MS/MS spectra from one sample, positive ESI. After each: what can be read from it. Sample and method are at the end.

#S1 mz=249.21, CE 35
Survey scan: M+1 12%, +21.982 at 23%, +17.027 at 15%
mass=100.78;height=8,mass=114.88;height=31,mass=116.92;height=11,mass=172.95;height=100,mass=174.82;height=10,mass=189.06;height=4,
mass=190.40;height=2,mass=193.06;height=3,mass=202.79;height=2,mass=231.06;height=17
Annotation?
Best ion formula, uncertain: C13H29O4+. The call may need more than this one scan. RT 4099 s.

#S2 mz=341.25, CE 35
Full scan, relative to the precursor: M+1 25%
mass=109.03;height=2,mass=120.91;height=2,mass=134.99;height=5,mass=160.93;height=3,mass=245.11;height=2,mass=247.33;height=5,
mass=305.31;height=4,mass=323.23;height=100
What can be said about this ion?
Best ion formula, uncertain: C23H33O2+. The call may need more than this one scan. RT 4116 s.

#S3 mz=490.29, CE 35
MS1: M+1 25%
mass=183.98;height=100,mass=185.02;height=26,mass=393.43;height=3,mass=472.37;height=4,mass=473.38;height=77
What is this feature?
Best ion formula, uncertain: C22H46NNaO7P+. The call may need more than this one scan. RT 4107 s.

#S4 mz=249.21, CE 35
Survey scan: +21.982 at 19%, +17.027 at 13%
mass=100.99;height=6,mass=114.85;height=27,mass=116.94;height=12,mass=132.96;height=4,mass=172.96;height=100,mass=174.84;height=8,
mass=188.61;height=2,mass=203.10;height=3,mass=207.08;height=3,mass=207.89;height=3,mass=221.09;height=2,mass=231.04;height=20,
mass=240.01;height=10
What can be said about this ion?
Best ion formula, uncertain: C13H29O4+. The call may need more than this one scan. RT 4043 s.

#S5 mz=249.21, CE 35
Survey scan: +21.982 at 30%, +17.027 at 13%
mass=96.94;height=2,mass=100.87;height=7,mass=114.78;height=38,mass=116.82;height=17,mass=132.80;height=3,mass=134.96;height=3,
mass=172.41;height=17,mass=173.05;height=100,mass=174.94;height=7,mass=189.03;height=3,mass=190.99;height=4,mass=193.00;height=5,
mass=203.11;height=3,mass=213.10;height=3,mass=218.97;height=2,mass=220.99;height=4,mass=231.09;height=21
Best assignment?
Best ion formula, uncertain: C13H29O4+. The call may need more than this one scan. RT 4096 s.

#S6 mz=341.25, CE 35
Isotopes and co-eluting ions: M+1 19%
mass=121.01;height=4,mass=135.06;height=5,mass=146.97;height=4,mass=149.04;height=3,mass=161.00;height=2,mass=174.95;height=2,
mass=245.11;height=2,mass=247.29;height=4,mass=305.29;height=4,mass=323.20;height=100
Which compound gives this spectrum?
Best ion formula, uncertain: C23H33O2+. The call may need more than this one scan. RT 4087 s.

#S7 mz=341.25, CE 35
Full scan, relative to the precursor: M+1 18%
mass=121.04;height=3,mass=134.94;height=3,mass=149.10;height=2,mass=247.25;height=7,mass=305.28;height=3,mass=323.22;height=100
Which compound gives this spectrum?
Best ion formula, uncertain: C23H33O2+. The call may need more than this one scan. RT 4095 s.

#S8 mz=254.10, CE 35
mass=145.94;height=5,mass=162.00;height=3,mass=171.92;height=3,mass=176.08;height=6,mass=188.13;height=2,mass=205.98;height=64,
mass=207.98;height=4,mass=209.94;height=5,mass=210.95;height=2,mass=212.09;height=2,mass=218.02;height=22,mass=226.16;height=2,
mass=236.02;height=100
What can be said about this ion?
Best ion formula, uncertain: C12H16NO5+. The call may need more than this one scan. RT 4060 s.

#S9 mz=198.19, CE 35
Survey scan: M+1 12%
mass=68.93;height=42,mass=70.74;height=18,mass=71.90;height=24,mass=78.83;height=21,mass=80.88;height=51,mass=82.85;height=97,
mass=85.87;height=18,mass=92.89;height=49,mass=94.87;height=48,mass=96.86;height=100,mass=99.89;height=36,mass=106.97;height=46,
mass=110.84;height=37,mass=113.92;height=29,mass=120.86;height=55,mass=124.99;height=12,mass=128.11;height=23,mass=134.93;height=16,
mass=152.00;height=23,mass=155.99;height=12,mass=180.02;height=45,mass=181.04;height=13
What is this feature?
Best ion formula, uncertain: C12H24NO+. The call may need more than this one scan. RT 4037 s.

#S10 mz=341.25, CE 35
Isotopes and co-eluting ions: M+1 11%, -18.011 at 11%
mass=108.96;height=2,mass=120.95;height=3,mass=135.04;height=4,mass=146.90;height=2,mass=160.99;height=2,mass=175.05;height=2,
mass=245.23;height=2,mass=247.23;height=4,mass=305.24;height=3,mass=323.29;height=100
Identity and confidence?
Best ion formula, uncertain: C23H33O2+. The call may need more than this one scan. RT 4032 s.

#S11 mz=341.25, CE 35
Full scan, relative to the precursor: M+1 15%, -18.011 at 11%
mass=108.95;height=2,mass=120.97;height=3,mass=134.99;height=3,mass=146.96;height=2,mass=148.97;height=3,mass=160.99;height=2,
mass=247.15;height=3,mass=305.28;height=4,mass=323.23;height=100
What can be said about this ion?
Best ion formula, uncertain: C23H33O2+. The call may need more than this one scan. RT 4120 s.

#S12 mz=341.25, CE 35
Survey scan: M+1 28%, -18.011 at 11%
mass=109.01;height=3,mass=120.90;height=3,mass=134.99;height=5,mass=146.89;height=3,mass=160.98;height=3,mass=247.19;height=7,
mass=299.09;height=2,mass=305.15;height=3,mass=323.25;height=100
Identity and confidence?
Best ion formula, uncertain: C23H33O2+. The call may need more than this one scan. RT 4036 s.

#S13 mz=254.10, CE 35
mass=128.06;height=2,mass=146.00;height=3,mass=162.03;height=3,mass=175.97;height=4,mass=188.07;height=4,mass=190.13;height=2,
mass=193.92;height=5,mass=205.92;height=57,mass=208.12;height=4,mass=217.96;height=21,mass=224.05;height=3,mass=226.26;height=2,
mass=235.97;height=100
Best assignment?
Best ion formula, uncertain: C12H16NO5+. The call may need more than this one scan. RT 4053 s.

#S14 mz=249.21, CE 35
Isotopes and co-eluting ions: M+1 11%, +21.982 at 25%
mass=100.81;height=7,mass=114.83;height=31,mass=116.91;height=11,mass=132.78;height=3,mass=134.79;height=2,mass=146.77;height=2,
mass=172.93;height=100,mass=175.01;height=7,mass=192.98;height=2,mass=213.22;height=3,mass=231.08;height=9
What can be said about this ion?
Best ion formula, uncertain: C13H29O4+. The call may need more than this one scan. RT 4066 s.

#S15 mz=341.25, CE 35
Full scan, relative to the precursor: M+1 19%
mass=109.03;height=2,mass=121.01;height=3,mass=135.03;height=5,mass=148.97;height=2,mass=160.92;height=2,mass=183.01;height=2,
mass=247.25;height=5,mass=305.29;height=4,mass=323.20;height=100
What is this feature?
Best ion formula, uncertain: C23H33O2+. The call may need more than this one scan. RT 4029 s.

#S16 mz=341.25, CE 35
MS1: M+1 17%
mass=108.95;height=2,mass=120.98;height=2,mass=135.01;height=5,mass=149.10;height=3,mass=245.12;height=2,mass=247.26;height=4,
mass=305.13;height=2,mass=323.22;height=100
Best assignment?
Best ion formula, uncertain: C23H33O2+. The call may need more than this one scan. RT 4059 s.

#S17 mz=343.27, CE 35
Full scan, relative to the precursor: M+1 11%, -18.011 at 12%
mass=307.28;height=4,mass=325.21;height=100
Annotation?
Best ion formula, uncertain: C20H39O2S+. The call may need more than this one scan. RT 4036 s.

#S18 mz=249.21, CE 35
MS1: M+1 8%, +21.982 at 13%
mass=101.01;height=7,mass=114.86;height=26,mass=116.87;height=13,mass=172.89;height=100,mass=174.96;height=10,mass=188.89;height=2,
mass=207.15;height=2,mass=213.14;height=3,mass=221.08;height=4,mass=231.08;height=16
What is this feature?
Best ion formula, uncertain: C13H29O4+. The call may need more than this one scan. RT 4069 s.

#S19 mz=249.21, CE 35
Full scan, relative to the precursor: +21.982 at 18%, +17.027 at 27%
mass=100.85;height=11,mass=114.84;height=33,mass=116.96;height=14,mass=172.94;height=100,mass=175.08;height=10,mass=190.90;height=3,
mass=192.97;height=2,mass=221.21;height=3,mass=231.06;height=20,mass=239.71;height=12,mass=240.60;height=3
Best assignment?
Best ion formula, uncertain: C13H29O4+. The call may need more than this one scan. RT 4036 s.

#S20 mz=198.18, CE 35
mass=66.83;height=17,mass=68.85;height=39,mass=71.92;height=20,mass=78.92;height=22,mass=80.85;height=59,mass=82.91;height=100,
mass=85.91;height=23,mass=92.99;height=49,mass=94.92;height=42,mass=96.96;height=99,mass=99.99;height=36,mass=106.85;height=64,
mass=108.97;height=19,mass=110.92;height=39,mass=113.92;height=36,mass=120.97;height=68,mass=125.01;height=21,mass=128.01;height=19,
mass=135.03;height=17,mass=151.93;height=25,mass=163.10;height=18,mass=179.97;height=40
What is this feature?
Best ion formula, uncertain: C12H24NO+. The call may need more than this one scan. RT 4100 s.

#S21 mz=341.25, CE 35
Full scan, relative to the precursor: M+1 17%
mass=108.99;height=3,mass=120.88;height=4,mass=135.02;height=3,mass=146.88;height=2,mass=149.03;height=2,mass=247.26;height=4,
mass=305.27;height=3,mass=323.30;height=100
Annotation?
Best ion formula, uncertain: C23H33O2+. The call may need more than this one scan. RT 4091 s.

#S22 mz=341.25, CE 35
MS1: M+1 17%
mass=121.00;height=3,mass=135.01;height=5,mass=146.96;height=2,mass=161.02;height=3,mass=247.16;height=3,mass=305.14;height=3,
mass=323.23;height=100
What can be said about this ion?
Best ion formula, uncertain: C23H33O2+. The call may need more than this one scan. RT 4065 s.

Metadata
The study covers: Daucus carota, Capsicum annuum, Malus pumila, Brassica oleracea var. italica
Acquired on: LTQ-FT (Thermo Fisher Scientific)
Sample metadata: isolate: KDRI2022_SE62_KP005; organism: Brassica rapa var. pekinensis; tissue: shoot
Data set: LC-MS analysis of 15 vegetables and fruits
Accession: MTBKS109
